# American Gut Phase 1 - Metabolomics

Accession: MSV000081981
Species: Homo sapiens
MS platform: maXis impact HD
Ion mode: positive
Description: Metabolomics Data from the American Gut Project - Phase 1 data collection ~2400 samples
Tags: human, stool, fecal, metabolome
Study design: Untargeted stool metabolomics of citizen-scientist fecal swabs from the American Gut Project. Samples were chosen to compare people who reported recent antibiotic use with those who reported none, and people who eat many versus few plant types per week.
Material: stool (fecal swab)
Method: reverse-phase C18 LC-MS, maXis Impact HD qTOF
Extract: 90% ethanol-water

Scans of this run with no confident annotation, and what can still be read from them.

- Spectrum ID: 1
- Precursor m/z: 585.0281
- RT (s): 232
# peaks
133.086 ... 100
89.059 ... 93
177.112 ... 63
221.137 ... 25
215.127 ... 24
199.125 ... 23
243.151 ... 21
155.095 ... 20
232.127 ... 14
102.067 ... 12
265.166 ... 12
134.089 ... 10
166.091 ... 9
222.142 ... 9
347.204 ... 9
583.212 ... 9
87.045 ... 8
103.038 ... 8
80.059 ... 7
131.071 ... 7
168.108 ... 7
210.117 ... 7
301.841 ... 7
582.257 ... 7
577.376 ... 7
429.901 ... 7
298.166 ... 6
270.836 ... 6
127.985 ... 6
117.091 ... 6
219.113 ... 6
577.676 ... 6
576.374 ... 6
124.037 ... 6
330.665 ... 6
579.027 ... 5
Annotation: Small ions: 131.071 C6H11O3+, 117.091 C6H13O2+, 103.038 C4H7O3+, 89.059 C4H9O2+, 87.045 C4H7O2+. Possible markers: 89.059 (polyethylene glycol unit).

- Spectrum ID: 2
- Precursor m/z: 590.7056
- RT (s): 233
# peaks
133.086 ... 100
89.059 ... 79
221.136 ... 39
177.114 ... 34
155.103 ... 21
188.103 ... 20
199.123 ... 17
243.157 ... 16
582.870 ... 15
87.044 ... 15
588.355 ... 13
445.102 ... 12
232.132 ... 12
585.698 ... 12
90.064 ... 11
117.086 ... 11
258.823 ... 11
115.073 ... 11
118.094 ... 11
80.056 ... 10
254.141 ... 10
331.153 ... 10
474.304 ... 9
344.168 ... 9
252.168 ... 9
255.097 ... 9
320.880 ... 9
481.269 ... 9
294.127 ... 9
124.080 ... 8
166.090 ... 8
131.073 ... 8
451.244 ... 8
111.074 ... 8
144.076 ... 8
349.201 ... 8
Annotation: Small ions: 89.059 C4H9O2+, 87.044 C4H7O2+. Possible markers: 89.059 (polyethylene glycol unit).

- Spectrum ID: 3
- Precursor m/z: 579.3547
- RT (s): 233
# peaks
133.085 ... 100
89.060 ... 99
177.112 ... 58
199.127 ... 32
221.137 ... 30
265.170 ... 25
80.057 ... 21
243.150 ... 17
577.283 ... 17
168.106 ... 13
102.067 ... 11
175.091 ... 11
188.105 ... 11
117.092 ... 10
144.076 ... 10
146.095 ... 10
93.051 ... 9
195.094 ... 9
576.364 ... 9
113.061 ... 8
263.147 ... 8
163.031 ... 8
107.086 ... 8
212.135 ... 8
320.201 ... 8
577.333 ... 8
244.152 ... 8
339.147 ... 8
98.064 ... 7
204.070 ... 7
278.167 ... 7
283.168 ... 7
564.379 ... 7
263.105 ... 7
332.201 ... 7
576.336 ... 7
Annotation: Ion formula probably C32H51O9+. A better scan would help confirm this. (p = 0.87)

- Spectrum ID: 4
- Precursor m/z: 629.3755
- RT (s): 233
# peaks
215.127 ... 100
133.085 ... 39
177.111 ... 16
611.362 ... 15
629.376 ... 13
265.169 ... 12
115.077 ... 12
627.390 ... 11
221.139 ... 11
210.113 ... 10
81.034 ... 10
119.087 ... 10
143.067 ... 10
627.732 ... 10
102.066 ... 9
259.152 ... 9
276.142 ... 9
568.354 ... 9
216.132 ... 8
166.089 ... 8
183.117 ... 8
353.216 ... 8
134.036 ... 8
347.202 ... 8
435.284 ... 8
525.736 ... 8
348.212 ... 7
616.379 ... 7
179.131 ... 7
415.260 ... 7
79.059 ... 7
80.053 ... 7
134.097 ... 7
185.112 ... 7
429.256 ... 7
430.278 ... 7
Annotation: Ion C29H57O14+, likely [M+H]+ of C29H56O14; structure open. A better scan would help confirm this. (p = 0.75).
Possible structures for C29H56O14 [M+H]+ (probability): C#CCOCCOCCOCCOCCOCCOCCOCCOCCOCCOCCOCCOCCOCCO: 0.35; other: 0.65

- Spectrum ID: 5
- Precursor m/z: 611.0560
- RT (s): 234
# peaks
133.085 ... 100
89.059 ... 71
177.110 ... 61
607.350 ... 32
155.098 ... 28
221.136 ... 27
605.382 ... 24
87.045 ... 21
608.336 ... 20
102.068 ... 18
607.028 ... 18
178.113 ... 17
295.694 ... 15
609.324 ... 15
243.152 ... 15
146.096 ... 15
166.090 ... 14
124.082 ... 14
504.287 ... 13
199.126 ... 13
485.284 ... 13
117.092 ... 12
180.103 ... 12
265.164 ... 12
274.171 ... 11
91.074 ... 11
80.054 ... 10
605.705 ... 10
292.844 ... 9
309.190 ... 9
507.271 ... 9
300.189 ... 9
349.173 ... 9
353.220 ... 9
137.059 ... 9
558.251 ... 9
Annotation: Ion formula probably C25H23BrF3N4O4S+. A better scan would help confirm this. (p = 0.83).
Possible structures for C25H22BrF3N4O4S [M+H]+ (probability): Saprisartan, CCc1nc(C2CC2)c(C(N)=O)n1Cc1ccc2oc(-c3ccccc3NS(=O)(=O)C(F)(F)F)c(Br)c2c1: 0.17; other: 0.83

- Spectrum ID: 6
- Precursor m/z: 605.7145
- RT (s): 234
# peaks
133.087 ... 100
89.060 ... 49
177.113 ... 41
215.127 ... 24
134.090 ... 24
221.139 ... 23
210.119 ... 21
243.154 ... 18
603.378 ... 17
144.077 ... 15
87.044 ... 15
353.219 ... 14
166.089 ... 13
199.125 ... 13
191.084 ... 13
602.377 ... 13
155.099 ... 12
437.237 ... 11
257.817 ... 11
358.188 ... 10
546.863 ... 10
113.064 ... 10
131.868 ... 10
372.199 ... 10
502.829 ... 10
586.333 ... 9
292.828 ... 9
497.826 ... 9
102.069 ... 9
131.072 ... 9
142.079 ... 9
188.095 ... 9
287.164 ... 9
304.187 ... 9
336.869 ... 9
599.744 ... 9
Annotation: Small ions: 89.060 C4H9O2+, 87.044 C4H7O2+. Possible markers: 89.060 (polyethylene glycol unit).

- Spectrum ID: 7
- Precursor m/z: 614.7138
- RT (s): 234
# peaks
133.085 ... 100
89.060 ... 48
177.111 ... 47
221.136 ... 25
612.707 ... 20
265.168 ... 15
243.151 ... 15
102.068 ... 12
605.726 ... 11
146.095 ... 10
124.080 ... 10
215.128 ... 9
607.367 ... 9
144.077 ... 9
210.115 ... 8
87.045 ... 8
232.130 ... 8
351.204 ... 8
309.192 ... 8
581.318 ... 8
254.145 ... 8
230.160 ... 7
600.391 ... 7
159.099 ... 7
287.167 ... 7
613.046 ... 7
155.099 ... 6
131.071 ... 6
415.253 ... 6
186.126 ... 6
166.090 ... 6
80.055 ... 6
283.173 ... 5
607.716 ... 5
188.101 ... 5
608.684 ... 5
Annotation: Small ions: 89.060 C4H9O2+, 87.045 C4H7O2+. Possible markers: 89.060 (polyethylene glycol unit).

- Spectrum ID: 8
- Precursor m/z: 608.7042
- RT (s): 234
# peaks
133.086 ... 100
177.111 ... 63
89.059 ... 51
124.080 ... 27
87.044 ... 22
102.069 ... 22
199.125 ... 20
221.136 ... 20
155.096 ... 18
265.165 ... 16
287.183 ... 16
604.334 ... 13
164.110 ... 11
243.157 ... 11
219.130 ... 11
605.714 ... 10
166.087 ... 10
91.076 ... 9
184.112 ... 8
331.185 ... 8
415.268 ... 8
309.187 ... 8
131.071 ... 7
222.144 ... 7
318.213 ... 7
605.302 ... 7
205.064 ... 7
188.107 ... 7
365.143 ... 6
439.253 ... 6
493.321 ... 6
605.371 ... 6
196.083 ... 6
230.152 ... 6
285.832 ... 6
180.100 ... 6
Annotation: Small ions: 131.071 C6H11O3+, 91.076 C4H11O2+, 89.059 C4H9O2+, 87.044 C4H7O2+. Possible markers: 89.059 (polyethylene glycol unit).
